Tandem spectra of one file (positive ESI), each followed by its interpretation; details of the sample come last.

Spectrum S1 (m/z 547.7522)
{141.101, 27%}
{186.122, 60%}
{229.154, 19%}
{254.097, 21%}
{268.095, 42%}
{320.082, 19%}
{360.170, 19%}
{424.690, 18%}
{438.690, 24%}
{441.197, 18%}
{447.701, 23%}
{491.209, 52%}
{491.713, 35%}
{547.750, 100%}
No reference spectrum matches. No confident formula. Observed at 223 s.

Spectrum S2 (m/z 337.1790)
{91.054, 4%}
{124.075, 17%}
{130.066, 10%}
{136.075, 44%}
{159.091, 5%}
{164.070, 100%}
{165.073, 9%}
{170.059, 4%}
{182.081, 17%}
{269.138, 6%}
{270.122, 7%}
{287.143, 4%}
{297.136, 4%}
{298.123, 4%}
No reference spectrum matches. Tentative formulas, best first: C14H29N2O5S+ (63% of fragment height). By mass alone: 136.075 C8H10NO+. Observed at 219 s.

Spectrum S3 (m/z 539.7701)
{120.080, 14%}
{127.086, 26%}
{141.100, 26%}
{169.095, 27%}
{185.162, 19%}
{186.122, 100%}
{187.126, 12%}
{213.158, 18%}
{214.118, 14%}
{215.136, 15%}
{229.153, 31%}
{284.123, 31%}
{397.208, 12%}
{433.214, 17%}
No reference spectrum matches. No confident formula. By mass alone: 127.086 C6H11N2O+, 120.080 C8H10N+. Observed at 223 s.

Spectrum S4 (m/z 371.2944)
{107.085, 11%} <C8H11+>
{121.100, 10%} <C9H13+>
{133.101, 7%} <C10H13+>
{135.117, 16%} <C10H15+>
{145.101, 9%} <C11H13+>
{147.115, 8%}
{149.096, 100%} <C10H13O+>
{149.132, 10%} <C11H17+>
{150.098, 11%}
{161.132, 19%} <C12H17+>
{175.109, 10%}
{175.150, 11%}
{177.127, 8%} <C12H17O+>
{371.297, 21%} <C25H39O2+ precursor>
Likely formula C25H42O4 ([M+H-2H2O]+, ion C25H39O2+). Class: Steroids and steroid derivatives. Observed at 378 s.

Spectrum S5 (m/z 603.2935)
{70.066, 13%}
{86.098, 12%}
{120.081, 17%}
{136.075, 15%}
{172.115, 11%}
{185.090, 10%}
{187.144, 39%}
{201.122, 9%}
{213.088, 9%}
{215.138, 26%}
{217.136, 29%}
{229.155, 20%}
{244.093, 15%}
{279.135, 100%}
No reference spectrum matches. No confident formula. By mass alone: 120.081 C8H10N+. Observed at 215 s.

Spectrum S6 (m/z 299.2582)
{71.086, 26%} <C5H11+>
{79.055, 19%} <C6H7+>
{81.071, 58%} <C6H9+>
{95.086, 69%} <C7H11+>
{105.070, 17%} <C8H9+>
{107.085, 48%} <C8H11+>
{109.101, 59%} <C8H13+>
{119.085, 20%} <C9H11+>
{123.116, 46%} <C9H15+>
{133.102, 32%} <C10H13+>
{141.127, 100%} <C9H17O+>
{147.115, 21%}
{163.147, 18%} <C12H19+>
{253.252, 22%} <C17H33O+ loss of CH2O2>
[M+H]+ of C18H34O3; best candidate, uncertain: 10-Oxooctadecanoic acid, CCCCCCCCC(=O)CCCCCCCCC(=O)O. Observed at 443 s.
Ranked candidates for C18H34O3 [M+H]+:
  10-Oxooctadecanoic acid, CCCCCCCCC(=O)CCCCCCCCC(=O)O: 64%
  something else: 36%

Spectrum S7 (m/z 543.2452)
{102.054, 19%}
{120.080, 100%} <C8H10N+>
{136.075, 65%} <C8H10NO+>
{159.091, 31%} <C10H11N2+>
{166.086, 26%} <C9H12NO2+>
{175.118, 17%}
{187.107, 15%} <C8H15N2O3+>
{215.138, 32%} <C10H19N2O3+>
{229.155, 15%} <C11H21N2O3+>
{249.123, 48%} <C13H17N2O3+>
{267.133, 34%} <C13H19N2O4+>
{277.117, 26%} <C14H17N2O4+>
{361.198, 16%} <C19H27N3O4+•>
{474.282, 16%}
Likely formula C27H34N4O8 ([M+H]+, ion C27H35N4O8+). Observed at 197 s.
Ranked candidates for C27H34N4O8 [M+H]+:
  CC(O)C(NC(=O)C(CCC(=O)O)NC(=O)C(N)Cc1ccccc1)C(=O)NC(Cc1ccccc1)C(=O)O (in silico): 16%
  something else: 84%

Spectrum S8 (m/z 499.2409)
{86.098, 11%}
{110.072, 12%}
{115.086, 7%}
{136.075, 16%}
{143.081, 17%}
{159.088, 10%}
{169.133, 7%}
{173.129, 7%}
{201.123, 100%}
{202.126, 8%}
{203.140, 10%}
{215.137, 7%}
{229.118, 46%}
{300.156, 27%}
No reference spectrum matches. No confident formula. By mass alone: 143.081 C6H11N2O2+. Observed at 192 s.

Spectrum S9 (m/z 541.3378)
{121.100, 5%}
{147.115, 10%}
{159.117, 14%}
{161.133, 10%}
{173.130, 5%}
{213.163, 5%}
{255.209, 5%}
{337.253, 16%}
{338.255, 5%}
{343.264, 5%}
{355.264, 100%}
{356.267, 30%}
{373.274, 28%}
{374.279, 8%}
The ion is C29H49O9+. A better scan would help confirm this. Some main peaks are unassigned, so the spectrum may be mixed. Observed at 278 s.

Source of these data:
Sample origin: Mus musculus
MS platform: impact
Method: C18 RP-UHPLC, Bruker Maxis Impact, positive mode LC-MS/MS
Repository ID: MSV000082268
